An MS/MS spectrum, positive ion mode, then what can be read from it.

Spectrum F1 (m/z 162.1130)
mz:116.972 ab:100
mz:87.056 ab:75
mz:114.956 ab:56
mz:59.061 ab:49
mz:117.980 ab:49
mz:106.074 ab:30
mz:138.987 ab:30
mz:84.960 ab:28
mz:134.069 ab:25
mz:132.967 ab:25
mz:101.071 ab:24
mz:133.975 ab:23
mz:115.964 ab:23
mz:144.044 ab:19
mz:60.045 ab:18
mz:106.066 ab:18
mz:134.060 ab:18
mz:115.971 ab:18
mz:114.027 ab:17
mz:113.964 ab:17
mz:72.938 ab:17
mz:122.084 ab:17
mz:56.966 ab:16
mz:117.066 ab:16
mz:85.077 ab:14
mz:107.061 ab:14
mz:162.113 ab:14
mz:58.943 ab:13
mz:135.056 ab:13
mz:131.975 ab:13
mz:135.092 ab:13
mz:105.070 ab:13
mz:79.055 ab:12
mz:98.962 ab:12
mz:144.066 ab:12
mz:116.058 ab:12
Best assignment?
Composition C7H16NO3+; not identified further. A better scan would help confirm this. Some main peaks are unassigned, so the spectrum may be mixed. RT = 0.2 min

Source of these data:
Source given for the study: chemicals
MS platform: Q Exactive Plus
Material: carnitine
Time: 45 min
Setting: Bench surface
Dose: 100 uM
Study: Swabbing Project Massive Documents data
Repository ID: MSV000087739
